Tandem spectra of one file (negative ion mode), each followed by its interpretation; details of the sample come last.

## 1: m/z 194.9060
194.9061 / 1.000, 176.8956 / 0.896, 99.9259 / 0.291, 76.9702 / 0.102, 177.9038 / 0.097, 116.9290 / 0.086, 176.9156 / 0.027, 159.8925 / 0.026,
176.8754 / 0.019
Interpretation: Likely inorganic or metal-containing ion. Estimated probability 0.80. Retention time: 1030 s. Energy setting: 77.

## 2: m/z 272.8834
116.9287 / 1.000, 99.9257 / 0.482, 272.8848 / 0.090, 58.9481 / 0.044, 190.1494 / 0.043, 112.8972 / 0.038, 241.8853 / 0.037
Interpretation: Likely inorganic or metal-containing ion. A better scan would help confirm this. Estimated probability 0.78. Retention time: 1030 s. Energy setting: 77.

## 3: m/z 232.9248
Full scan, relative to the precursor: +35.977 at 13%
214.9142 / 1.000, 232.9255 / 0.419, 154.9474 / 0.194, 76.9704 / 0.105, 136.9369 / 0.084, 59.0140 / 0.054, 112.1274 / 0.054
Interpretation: Likely inorganic or metal-containing ion. Estimated probability 0.80. Retention time: 1032 s. Energy setting: 77.

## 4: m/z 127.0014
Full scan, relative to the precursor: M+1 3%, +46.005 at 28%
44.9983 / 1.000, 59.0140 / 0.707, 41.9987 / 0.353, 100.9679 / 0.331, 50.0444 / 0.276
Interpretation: Likely salt cluster ion: C3H4O4Na-. A better scan would help confirm this. Estimated probability 0.95. Retention time: 1032 s. Energy setting: 77.

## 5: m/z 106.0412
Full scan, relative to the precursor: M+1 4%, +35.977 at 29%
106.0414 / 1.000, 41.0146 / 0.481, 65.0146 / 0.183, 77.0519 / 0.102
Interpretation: Likely formula C5H5N3 ([M-H]-, ion C5H4N3-). Estimated probability 0.89. Retention time: 1031 s. Energy setting: 77.
Peaks:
106.0414 = precursor
65.0146 = C3HN2- (C2H3N lost)

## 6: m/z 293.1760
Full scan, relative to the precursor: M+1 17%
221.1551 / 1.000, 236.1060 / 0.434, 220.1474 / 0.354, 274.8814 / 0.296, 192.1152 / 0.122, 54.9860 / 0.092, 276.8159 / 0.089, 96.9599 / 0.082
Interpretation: Candidate ion formulas, none certain: C17H25O4- (score 0.86, explains 56%). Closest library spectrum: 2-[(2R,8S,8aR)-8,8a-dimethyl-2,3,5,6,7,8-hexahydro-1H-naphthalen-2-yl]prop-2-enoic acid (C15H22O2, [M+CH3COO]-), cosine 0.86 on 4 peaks; too weak to name it. Retention time: 1032 s. Energy setting: 77.

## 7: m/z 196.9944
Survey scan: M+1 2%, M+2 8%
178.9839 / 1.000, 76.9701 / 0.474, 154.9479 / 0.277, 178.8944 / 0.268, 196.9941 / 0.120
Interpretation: Likely inorganic or metal-containing ion. Estimated probability 0.80. Retention time: 1032 s. Energy setting: 77.

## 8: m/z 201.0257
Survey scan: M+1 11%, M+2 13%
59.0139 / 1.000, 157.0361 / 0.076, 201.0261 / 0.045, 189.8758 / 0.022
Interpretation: Candidate ion formulas, none certain: C5H13O4S2- (score 0.12, explains 55%). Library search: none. Retention time: 1032 s. Energy setting: 77.

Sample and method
Source: Escherichia coli
Instrument: Thermo Orbitrap Exploris 240
Strain: clinical isolate
Dose: 4x MIC
Material: bacterial cell pellet
Time: 0 h
Study: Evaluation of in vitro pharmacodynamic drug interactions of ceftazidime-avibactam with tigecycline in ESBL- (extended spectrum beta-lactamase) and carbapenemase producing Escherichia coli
